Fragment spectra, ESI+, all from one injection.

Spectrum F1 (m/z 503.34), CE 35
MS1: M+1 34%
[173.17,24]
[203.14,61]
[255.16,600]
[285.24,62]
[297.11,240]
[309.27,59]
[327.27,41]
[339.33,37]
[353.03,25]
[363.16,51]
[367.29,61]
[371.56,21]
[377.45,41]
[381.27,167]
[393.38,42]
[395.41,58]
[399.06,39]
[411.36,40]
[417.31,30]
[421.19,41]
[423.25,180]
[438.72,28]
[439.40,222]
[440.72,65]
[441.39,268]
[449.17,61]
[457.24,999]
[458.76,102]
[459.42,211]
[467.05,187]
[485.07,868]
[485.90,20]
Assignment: Tentative composition C30H47O6+. This spectrum alone may not be enough to confirm it. Observed at 27.7 min.

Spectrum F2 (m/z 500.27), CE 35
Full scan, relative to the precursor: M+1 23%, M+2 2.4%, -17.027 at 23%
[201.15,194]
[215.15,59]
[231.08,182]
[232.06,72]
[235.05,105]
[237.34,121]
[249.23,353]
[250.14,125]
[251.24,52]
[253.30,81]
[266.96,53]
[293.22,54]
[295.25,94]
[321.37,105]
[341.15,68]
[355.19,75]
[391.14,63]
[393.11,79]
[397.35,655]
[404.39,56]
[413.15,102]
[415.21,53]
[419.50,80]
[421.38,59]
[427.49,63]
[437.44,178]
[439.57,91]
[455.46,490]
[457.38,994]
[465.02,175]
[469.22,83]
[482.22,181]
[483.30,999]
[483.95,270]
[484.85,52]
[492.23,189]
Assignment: Tentative composition C22H38N5O8+. This spectrum alone may not be enough to confirm it. Observed at 26.7 min.

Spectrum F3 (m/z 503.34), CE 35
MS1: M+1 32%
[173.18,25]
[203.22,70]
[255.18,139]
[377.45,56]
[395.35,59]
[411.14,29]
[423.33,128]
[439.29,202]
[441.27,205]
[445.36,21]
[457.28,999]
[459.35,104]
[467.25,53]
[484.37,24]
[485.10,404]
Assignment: Tentative composition C30H47O6+. This spectrum alone may not be enough to confirm it. Observed at 27.8 min.

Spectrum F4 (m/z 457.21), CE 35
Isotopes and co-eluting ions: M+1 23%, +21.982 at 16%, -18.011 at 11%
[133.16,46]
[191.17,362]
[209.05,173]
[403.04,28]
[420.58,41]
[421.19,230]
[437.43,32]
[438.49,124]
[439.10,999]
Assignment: Tentative composition C22H33O10+. This spectrum alone may not be enough to confirm it. Observed at 25.3 min.

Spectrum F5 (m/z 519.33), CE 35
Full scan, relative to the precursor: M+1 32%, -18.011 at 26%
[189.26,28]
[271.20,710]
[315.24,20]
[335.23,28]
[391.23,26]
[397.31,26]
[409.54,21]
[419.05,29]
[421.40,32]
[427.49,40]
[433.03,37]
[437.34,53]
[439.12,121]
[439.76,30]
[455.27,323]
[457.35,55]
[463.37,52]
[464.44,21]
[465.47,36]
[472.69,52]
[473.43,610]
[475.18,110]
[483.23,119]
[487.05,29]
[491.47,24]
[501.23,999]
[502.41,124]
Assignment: Tentative composition C30H47O7+. This spectrum alone may not be enough to confirm it. Observed at 26.2 min.

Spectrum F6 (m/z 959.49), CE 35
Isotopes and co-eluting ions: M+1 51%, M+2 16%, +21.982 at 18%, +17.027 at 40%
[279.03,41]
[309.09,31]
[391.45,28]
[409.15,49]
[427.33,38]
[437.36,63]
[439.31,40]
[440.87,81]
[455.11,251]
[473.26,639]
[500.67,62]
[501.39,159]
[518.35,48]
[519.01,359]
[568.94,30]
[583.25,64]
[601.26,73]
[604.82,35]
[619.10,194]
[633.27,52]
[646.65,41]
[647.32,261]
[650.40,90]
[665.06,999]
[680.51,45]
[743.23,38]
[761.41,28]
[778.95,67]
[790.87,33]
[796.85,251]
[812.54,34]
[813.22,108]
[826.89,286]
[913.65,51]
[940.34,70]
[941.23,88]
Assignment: Tentative composition C44H67N10O14+. This spectrum alone may not be enough to confirm it. Confidence 0.55. Observed at 26.3 min.

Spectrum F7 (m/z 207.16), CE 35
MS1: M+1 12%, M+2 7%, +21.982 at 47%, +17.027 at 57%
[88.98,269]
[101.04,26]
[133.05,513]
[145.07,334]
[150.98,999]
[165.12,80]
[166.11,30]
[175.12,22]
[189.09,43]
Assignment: Tentative composition C10H23O4+. This spectrum alone may not be enough to confirm it. Observed at 27.0 min.

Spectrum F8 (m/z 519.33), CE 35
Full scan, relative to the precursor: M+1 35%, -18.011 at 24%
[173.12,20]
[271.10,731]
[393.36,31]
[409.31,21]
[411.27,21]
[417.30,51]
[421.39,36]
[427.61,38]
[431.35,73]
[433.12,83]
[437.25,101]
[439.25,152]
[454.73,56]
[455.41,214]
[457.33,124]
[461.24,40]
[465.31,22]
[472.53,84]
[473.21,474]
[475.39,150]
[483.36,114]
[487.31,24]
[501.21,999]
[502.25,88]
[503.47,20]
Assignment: Tentative composition C30H47O7+. This spectrum alone may not be enough to confirm it. Observed at 26.0 min.

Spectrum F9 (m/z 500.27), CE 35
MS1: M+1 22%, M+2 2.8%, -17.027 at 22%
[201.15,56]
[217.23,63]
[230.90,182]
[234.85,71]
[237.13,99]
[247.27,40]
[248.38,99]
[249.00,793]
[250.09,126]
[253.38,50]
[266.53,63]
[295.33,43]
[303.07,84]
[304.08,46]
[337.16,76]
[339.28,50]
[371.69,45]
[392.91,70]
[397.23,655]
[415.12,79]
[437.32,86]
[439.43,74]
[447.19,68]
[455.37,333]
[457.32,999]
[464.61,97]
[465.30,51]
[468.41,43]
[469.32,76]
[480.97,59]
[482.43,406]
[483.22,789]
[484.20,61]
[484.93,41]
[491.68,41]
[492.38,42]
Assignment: Tentative composition C22H38N5O8+. This spectrum alone may not be enough to confirm it. Observed at 26.7 min.

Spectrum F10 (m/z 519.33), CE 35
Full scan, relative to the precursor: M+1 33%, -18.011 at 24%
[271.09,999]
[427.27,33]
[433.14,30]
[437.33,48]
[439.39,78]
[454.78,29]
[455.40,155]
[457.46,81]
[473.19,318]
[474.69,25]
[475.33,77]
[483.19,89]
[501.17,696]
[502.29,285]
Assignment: Tentative composition C30H47O7+. This spectrum alone may not be enough to confirm it. Observed at 26.1 min.

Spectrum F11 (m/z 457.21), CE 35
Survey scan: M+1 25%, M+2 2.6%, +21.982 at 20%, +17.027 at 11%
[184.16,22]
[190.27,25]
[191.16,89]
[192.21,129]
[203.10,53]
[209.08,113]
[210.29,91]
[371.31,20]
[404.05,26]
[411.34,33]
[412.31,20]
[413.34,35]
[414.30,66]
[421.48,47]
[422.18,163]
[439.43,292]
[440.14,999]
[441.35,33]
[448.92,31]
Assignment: Tentative composition C22H33O10+. This spectrum alone may not be enough to confirm it. Observed at 25.3 min.

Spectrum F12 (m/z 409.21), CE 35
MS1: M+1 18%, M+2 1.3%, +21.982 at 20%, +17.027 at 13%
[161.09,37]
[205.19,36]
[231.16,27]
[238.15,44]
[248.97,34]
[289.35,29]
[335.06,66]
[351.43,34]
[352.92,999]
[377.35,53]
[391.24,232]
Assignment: Tentative composition C19H29N4O6+. This spectrum alone may not be enough to confirm it. Observed at 25.6 min.

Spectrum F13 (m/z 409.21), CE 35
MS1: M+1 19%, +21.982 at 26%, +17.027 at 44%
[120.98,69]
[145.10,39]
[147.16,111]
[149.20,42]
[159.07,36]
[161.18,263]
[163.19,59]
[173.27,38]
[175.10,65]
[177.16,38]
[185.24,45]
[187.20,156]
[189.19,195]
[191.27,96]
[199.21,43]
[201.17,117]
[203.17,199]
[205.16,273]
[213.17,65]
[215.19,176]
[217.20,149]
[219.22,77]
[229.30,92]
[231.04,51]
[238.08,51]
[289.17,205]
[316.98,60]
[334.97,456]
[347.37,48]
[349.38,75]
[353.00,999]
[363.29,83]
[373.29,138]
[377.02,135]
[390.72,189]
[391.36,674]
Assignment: Tentative composition C19H29N4O6+. This spectrum alone may not be enough to confirm it. Observed at 25.9 min.

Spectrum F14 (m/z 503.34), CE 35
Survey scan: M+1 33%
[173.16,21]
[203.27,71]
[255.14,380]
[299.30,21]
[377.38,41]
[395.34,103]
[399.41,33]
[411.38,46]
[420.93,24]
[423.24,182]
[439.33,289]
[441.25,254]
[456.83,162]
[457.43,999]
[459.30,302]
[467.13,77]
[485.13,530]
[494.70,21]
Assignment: Tentative composition C30H47O6+. This spectrum alone may not be enough to confirm it. Observed at 27.4 min.

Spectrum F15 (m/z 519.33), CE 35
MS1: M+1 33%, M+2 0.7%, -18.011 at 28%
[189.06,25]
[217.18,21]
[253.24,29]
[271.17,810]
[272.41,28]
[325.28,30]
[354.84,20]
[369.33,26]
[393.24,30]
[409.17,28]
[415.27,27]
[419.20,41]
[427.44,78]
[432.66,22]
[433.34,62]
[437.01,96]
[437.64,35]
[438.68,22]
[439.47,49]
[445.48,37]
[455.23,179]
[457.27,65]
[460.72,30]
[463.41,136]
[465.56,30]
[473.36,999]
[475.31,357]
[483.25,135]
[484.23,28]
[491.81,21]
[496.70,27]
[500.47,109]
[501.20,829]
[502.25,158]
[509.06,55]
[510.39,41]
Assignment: Tentative composition C30H47O7+. This spectrum alone may not be enough to confirm it. Observed at 26.2 min.

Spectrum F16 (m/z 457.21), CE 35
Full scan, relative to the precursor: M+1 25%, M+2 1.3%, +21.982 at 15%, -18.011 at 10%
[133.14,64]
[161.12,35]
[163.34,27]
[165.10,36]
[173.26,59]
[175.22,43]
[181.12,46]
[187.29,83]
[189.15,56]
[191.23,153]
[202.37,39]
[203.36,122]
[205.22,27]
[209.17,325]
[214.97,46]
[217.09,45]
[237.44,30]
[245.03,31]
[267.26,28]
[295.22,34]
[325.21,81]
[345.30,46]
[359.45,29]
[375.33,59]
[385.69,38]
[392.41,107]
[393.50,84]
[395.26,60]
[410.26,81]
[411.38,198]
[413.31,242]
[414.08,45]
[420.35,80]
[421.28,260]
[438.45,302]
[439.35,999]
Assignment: Tentative composition C22H33O10+. This spectrum alone may not be enough to confirm it. Observed at 25.3 min.

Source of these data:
Listed for the study as a whole: Medicago truncatula, blank sample
Instrument: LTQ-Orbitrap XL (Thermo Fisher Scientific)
This injection: tissue: shoot; organism: Medicago truncatula; treatment: 34S-labeled; cultivar: Jemalong A17
Title: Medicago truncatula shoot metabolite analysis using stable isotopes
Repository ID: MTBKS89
